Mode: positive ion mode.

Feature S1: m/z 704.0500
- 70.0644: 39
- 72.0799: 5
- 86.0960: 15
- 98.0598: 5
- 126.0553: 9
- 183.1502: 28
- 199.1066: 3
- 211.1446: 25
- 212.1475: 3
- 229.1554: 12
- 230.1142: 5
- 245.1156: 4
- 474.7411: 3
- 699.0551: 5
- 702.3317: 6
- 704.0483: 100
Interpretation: By mass alone: 126.0553 C6H8NO2+, 86.0960 C5H12N+. Formula: undetermined. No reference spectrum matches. Elutes at 7.9 min.

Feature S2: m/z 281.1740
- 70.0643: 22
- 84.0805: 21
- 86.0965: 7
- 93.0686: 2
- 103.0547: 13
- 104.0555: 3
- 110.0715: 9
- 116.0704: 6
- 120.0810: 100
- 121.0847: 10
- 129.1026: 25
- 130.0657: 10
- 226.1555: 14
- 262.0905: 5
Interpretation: By mass alone: 130.0657 C9H8N+, 129.1026 C6H13N2O+, 116.0704 C5H10NO2+, 110.0715 C5H8N3+, 103.0547 C8H7+, 86.0965 C5H12N+, 84.0805 C5H10N+. Formula candidates: C10H26N4O3P+ (score 0.35, explains 80%). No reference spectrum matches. Elutes at 4.1 min.

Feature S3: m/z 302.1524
- 70.0644: 78 "C4H8N+"
- 72.0803: 10 "C4H10N+"
- 84.0442: 8 "C4H6NO+"
- 84.0810: 5 "C5H10N+"
- 86.0966: 11 "C5H12N+"
- 110.0713: 19 "C5H8N3+"
- 120.0808: 6
- 132.0808: 7 "C9H10N+"
- 143.1194: 5
- 159.0924: 18 "C10H11N2+"
- 188.0713: 17 "C11H10NO2+"
- 195.0927: 54 "C13H11N2+"
- 205.1004: 10
- 211.0881: 6
- 285.1249: 26 "C16H17N2O3+"
- 302.1516: 100 "C16H20N3O3+ (precursor)"
Interpretation: Tentatively prolyltryptophan, O=C(O)C(Cc1c[nH]c2ccccc12)NC(=O)C1CCCN1 or a related isomer (C16H19N3O3, [M+H]+). Class: Carboxylic acids and derivatives. Estimated probability 0.52. Elutes at 1.7 min.
Chance of each structure for C16H19N3O3 [M+H]+: prolyltryptophan, O=C(O)C(Cc1c[nH]c2ccccc12)NC(=O)C1CCCN1 (0.50) | something else (0.50)

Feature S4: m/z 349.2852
- 150.1156: 3 "C9H14N2+•"
- 177.1380: 2 "C11H17N2+"
- 331.2758: 12 "C21H35N2O+"
- 332.2757: 3
- 349.2855: 100 "C21H37N2O2+ (precursor)"
Interpretation: C21H37N2O2+; most likely C21H36N2O2 as [M+H]+. No structure assigned. Estimated probability 0.74. Elutes at 9.0 min.

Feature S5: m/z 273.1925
- 70.0642: 14
- 99.0810: 5 "C6H11O+"
- 112.0882: 7
- 115.0873: 5 "C5H11N2O+"
- 116.0712: 10 "C5H10NO2+"
- 120.0815: 6
- 123.0670: 5 "C5H7N4+"
- 158.0930: 12 "C6H12N3O2+"
- 175.1191: 7 "C6H15N4O2+"
- 214.1458: 8
- 256.1656: 6 "C12H22N3O3+"
- 257.1042: 5
- 273.1938: 100 "C12H25N4O3+ (precursor)"
Interpretation: C12H25N4O3+; most likely C12H24N4O3 as [M+H]+. No structure assigned. Class: Carboxylic acids and derivatives. Estimated probability 0.98. Elutes at 1.8 min.

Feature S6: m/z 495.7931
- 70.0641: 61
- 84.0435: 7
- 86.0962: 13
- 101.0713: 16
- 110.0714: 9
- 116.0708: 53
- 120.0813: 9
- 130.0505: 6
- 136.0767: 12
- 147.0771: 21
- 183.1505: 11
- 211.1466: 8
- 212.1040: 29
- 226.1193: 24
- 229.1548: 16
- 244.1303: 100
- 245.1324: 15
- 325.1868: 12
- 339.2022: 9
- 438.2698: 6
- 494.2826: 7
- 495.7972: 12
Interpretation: By mass alone: 147.0771 C5H11N2O3+, 136.0767 C8H10NO+, 130.0505 C5H8NO3+, 116.0708 C5H10NO2+, 110.0714 C5H8N3+, 101.0713 C4H9N2O+, 86.0962 C5H12N+. Formula: undetermined. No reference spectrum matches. Elutes at 5.6 min.

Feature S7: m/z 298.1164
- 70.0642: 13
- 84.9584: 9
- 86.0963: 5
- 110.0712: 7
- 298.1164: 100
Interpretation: The ion is C14H17N3NaO3+. Another ion of the same compound would help confirm this. Elutes at 1.5 min.

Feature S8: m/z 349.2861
- 331.2756: 13 "C21H35N2O+"
- 332.2760: 3
- 349.2855: 100 "C21H37N2O2+ (precursor)"
Interpretation: The ion is C21H37N2O2+. Estimated probability 0.99. Elutes at 9.0 min.

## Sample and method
Species: Burkholderia
Mass spectrometer: impact
Preparation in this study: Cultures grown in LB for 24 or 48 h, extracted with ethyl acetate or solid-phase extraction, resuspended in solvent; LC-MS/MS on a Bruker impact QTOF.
Sample: medium: LB; strain: Burkholderia thailandensis E264; extract: solid-phase extraction; time: 24 h
Dataset: Burkholderia trimethoprim LB
